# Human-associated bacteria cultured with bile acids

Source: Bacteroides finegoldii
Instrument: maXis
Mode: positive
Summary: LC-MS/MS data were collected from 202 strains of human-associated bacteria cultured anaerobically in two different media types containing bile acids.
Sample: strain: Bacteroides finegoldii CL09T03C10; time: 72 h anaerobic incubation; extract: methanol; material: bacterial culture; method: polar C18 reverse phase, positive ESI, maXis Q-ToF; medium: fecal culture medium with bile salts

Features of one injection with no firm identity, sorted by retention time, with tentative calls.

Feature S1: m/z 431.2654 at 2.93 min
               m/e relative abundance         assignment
           85.0292                 10          C4H5O2+
           86.0579                  8
           86.0970                 81          C5H12N+
           87.0979                 17
          110.0671                  8
          122.0259                  8
          127.1258                 13
          129.0724                 12
          130.0659                 18           C9H8N+
          136.0750                 10         C8H10NO+
          146.0593                 14          C9H8NO+
          150.0928                 14
          159.0925                 17
          167.0805                 10       C8H11N2O2+
          173.0074                  8
          183.0777                  9
          188.0724                100
          194.1146                  9
          199.1795                 76       C11H23N2O+
          200.1949                 13
          202.0692                 10
          205.0978                 25      C11H13N2O2+
          210.0423                 10
          215.0585                 10
          223.2831                  9
          238.1203                  9
          262.0027                  8
          270.0253                  9
          289.0757                  8
          297.0524                 12
          326.9889                 11
          334.1662                 11     C21H22N2O2+•
          342.1202                 10
          349.6694                 19
          385.2073                  9
          407.1891                  9
Call: Ion formula probably C23H35N4O4+. (p = 0.76)

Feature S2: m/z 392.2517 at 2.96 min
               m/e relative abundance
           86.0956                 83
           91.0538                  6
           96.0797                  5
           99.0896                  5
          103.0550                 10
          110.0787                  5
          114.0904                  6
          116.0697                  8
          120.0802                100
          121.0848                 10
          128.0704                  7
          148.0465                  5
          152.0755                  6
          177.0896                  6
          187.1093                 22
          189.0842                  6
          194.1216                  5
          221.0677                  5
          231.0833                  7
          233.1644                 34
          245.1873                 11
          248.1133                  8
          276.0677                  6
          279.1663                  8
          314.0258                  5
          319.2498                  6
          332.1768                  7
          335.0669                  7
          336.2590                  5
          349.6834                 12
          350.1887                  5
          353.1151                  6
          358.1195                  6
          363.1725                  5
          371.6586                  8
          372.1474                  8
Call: Fragments with one fitting formula: 128.0704 C6H10NO2+, 120.0802 C8H10N+, 116.0697 C5H10NO2+, 91.0538 C7H7+, 86.0956 C5H12N+.

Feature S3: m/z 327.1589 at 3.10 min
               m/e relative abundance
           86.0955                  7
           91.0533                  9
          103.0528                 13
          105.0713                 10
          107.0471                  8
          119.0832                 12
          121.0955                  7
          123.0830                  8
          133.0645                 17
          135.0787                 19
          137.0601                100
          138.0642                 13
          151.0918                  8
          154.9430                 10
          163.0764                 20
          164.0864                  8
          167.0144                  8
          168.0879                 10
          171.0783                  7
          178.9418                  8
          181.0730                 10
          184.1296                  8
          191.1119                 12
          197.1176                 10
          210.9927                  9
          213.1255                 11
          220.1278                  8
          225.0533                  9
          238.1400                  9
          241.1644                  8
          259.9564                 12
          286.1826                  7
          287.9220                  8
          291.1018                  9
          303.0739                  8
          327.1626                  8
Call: Likely formula C20H22O4 ([M+H]+, ion C20H23O4+).

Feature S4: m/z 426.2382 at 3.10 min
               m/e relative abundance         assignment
           86.0943                 11
          110.0555                  8
          115.9577                  7
          120.0809                100          C8H10N+
          122.0791                  8
          123.0393                  7        C2H7N2O4+
          130.0623                  6
          143.0706                  7         C7H11O3+
          168.0791                  7
          192.8865                  7
          194.0671                  7
          204.9872                  6
          210.8785                  7
          218.9765                  7
          221.1219                  9
          236.0950                  6
          239.0792                  9
          246.1138                  6
          255.0321                 13
          264.0770                  7
          264.1300                 10
          270.1428                  7
          281.9704                  7
          302.0272                  6
          307.1434                  7      C19H19N2O2+
          316.1440                  8
          317.2248                 11
          321.1006                  6
          332.0758                  9
          340.3584                  7
          343.1410                  9
          345.2300                  6
          368.1867                  6 C22H26NO4+ (loss of C2H6N2)
          405.7171                  9
          406.9831                  8
          424.2672                  6
Call: Ion formula probably C24H32N3O4+. (p = 0.55).
Possible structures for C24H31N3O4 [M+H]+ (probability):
Phe-Phe-Leu, CC(C)CC(NC(=O)C(Cc1ccccc1)NC(=O)C(N)Cc1ccccc1)C(=O)O, p=10%
Phe-Leu-Phe, CC(C)CC(NC(=O)C(N)Cc1ccccc1)C(=O)NC(Cc1ccccc1)C(=O)O, p=7%
Phe-Phe-Ile, CCC(C)C(NC(=O)C(Cc1ccccc1)NC(=O)C(N)Cc1ccccc1)C(=O)O, p=3%
not listed, p=80%

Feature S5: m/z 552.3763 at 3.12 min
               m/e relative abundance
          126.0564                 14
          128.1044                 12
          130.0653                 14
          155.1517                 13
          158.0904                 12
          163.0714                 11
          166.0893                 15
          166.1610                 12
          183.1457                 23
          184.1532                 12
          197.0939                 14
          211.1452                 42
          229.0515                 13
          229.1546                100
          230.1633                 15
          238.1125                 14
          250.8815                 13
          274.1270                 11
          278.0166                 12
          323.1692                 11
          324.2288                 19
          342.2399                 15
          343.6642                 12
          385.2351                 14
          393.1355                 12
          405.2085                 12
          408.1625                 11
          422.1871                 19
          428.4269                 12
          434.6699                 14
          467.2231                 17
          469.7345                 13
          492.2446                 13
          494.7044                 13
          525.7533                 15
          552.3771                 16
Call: Ion formula probably C28H50N5O6+.

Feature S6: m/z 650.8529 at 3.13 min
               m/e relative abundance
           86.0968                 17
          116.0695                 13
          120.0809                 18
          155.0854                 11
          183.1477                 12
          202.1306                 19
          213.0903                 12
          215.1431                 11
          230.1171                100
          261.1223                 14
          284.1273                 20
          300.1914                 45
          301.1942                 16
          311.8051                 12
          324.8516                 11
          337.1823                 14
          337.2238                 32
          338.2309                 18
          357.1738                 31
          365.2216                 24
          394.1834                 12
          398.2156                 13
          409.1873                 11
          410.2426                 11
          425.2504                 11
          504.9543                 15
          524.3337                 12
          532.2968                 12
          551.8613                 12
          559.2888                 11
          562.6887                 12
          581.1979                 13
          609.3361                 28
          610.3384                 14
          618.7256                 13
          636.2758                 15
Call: Fragments with one fitting formula: 155.0854 C12H11+, 120.0809 C8H10N+, 86.0968 C5H12N+.

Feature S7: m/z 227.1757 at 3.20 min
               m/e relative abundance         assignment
           83.0853                  4
           84.0782                  2
           84.9598                  6
           86.0959                100          C5H12N+
           87.0966                  2
           90.9408                  4
           91.0533                  6            C7H7+
           98.0953                 17
          100.1035                  3
          105.9368                  3
          109.0633                  3
          110.0718                  2
          112.1103                  9
          113.0342                  4
          113.9935                  3
          114.0433                  5
          114.0920                 22         C6H12NO+
          119.0875                  3
          125.0284                  3
          126.0911                  3
          131.0456                  2
          135.9454                  3
          141.9628                  3
          146.0098                  2
          146.9567                  2
          153.1112                  3
          154.1596                 35 C10H20N+ (loss of C2H3NO2)
          155.1641                  8
          168.0291                  4
          168.0918                  3
          180.1104                  3
          181.9992                  3
          182.1542                  9 C11H20NO+ (loss of CH3NO)
          186.1440                  4
          190.9613                  2
          199.1832                  3
Call: The ion is C12H23N2O2+. Likely class: Carboxylic acids and derivatives. A better scan would help confirm this. (p = 0.97).
Possible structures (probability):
Leucylleucine, CC(C)CC(N)C(=O)NC(CC(C)C)C(=O)O as [M+H-H2O]+, p=9%
Cyclo(L-leucyl-leucyl), CC(C)CC1NC(=O)C(CC(C)C)NC1=O as [M+H]+, p=8%
Cyclo-(Leu-Ile), CCC(C)C1N=C(O)C(CC(C)C)N=C1O as [M+H]+, p=6%
not listed, p=77%

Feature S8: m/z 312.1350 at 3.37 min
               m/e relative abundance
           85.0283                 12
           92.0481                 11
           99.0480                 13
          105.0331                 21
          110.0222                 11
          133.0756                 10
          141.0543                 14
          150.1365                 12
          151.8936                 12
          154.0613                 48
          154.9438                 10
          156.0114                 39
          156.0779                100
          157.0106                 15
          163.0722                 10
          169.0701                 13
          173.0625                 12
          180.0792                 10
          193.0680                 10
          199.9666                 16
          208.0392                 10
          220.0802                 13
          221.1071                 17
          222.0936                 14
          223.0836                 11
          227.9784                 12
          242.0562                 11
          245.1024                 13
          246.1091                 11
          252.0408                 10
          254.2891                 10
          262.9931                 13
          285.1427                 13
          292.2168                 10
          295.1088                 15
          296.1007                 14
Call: The ion is C17H18N3O3+. A better scan would help confirm this.

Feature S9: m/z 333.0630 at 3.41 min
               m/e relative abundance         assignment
           92.0470                  5         C4H7NNa+
          130.0656                 67           C9H8N+
          131.0713                  6
          132.0763                  7       C4H10N3O2+
          156.0782                 10        C9H11NNa+
          157.0796                  5
          166.9076                  5
          169.0173                  4        C5H5N4OS+
          175.0876                  5
          187.1139                  5
          196.8529                  4
          196.9033                  4
          204.0973                  3
          205.0894                  6
          213.9977                  8
          232.0280                  3
          236.9388                  4
          240.0020                  6
          266.9995                  8
          272.0284                  4
          274.8940                  3
          276.8532                  5
          278.2260                  3
          288.8634                  3
          289.1556                  6
          292.9044                  7
          297.8756                  4
          312.0897                  6
          313.0780                  4
          331.1116                  2
          331.2184                  5
          333.0622                100 C12H14N4NaO4S+ precursor
Call: [M+Na]+ of C12H14N4O4S; best candidate, uncertain: Sulfadimethoxine, COc1cc(NS(=O)(=O)c2ccc(N)cc2)nc(OC)n1. Likely class: Benzene and substituted derivatives. This ion alone may not settle the call. (p = 0.52)

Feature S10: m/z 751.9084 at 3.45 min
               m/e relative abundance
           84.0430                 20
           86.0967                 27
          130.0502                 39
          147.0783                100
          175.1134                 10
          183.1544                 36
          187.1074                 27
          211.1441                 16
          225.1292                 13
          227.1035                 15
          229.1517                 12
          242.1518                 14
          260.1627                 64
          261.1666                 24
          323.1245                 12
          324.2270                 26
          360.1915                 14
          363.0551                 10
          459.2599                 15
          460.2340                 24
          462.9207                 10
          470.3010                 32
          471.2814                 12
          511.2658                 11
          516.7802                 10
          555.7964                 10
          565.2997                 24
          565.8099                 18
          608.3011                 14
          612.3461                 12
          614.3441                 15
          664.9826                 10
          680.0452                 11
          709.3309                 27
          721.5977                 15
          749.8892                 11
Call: Fragments with one fitting formula: 130.0502 C5H8NO3+, 86.0967 C5H12N+.

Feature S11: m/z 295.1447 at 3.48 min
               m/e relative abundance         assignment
           91.0495                  6        C2H7N2O2+
           93.0681                  6
          103.0536                 18            C8H7+
          113.0335                 17        C4H5N2O2+
          118.0694                  7
          118.9258                  8
          120.0809                100          C8H10N+
          131.0714                 13
          145.0492                 11
          146.0771                  7
          158.0670                  7
          158.0877                  6
          161.0948                  5
          175.1101                  7
          179.0645                  5
          193.1108                  7
          194.9397                  7
          197.1279                  7
          201.0531                  7
          205.1010                 10 C16H13+ (loss of C2H6N2O2)
          210.8532                  6
          210.9002                  6
          219.8922                  6
          222.0508                  7
          222.1282                 12 C16H16N+ (loss of C2H3NO2)
          223.1313                 12
          225.0523                  6
          228.9184                  6
          248.0677                  6
          251.1098                  5
          253.1357                  7
          259.1255                  9
          270.9178                  6
          271.0653                  6
          273.8722                  5
          293.0560                  6
Call: Ion formula probably C18H19N2O2+. (p = 0.84).
Possible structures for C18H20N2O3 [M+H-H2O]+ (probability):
Phe-Phe, NC(Cc1ccccc1)C(=O)NC(Cc1ccccc1)C(=O)O, p=30%
not listed, p=70%

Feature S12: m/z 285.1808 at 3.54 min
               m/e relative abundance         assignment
           81.0720                  9
           84.0437                 89          C4H6NO+
           85.0471                  8
           86.0958                100          C5H12N+
           87.0997                 15
           95.0878                 10
           97.0265                 10
          104.0483                  7
          110.0745                 10
          113.0608                  9
          118.0673                  9
          129.0616                 12
          130.0658                 10           C9H8N+
          132.1019                 53        C6H14NO2+
          134.1059                 17
          137.0195                  7
          138.9763                  7
          139.0473                  8
          153.0201                 13
          155.0302                  7
          155.0802                  7
          176.8967                  7
          177.0661                  9
          177.9681                  8
          195.0511                  7
          197.1285                 70 C10H17N2O2+ (loss of C4H8O2)
          198.0509                  7
          200.0378                  7
          202.1690                  7
          207.0534                  8
          207.8719                  8
          214.9639                  7
          215.0258                  7
          216.9091                  7
          237.0389                 10
          243.1409                 18
Call: Ion formula probably C14H25N2O4+. Likely class: Carboxylic acids and derivatives. (p = 0.67)

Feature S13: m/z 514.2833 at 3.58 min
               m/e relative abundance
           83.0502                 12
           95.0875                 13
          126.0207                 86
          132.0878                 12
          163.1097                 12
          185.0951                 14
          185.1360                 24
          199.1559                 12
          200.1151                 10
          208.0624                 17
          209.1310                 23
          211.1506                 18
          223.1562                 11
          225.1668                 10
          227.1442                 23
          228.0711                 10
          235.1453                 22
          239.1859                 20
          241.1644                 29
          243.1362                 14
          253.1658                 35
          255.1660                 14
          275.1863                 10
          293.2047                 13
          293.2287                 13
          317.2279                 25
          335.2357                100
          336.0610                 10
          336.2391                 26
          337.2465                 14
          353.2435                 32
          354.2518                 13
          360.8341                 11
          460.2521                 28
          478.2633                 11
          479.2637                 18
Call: Likely formula C26H43NO7S ([M+H]+, ion C26H44NO7S+).

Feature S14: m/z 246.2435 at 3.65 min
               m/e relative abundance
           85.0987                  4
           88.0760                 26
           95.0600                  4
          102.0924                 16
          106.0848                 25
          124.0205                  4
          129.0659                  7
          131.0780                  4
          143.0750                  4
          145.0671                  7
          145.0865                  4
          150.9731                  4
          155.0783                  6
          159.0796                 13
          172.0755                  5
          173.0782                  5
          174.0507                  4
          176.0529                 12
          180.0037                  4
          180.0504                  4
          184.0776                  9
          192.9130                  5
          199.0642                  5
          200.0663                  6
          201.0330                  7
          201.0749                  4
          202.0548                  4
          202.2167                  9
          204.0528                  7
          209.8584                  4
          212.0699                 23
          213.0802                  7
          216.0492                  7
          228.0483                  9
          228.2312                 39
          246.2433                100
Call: The ion is C14H32NO2+.

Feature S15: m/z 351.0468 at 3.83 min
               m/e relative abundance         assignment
           94.0651                  9           C6H8N+
          104.0501                  2
          126.0374                  4
          136.0219                  2
          137.0291                  3
          154.0290                  1
          182.0275                100        C8H8NO2S+
          183.0293                 11
          184.0237                  5        C8H10NS2+
          200.0429                  1
          201.0476                  2
          233.0209                  1
          242.0525                  1
          247.0554                  3
          277.0101                  1
          349.0329                 10
          351.0453                  4 C15H15N2O4S2+ precursor
Call: Likely formula C15H14N2O4S2 ([M+H]+, ion C15H15N2O4S2+). (p = 0.86)

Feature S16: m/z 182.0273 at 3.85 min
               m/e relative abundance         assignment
           77.0383                 10            C6H5+
           80.0503                 20           C5H6N+
           82.0664                  7
           88.9322                 11
           95.9743                  9
           96.8770                  5
          101.9501                 10
          104.0484                 59 C7H6N+ (loss of CH2O2S)
          105.0560                  6
          107.0864                  8
          108.0599                 13
          109.0772                  8
          110.0032                  8
          115.9532                  8
          118.9418                 10
          122.0016                  7
          126.0367                 29 C6H8NS+ (loss of C2O2)
          128.9516                 12
          130.9659                  7
          131.9766                  8
          136.0220                 76 C7H6NS+ (loss of CH2O2)
          136.9313                  8
          137.0292                 40         C7H7NS+•
          137.1068                  8
          137.9705                 10
          138.0145                  9
          138.1734                 11
          140.9475                  6
          154.0356                  9
          172.9633                  9
          182.0269                100 C8H8NO2S+ precursor
Call: Likely formula C8H7NO2S ([M+H]+, ion C8H8NO2S+). (p = 0.80).
Possible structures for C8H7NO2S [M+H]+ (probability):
O=C1CS(=O)c2ccccc2N1, p=7%
2-methyl-2H-thieno[3,2-b]pyrrole-5-carboxylic acid, CC1C=C2N=C(C(=O)O)C=C2S1, p=7%
Cn1sc(=O)c2ccc(O)cc21 (in silico), p=4%
not listed, p=82%
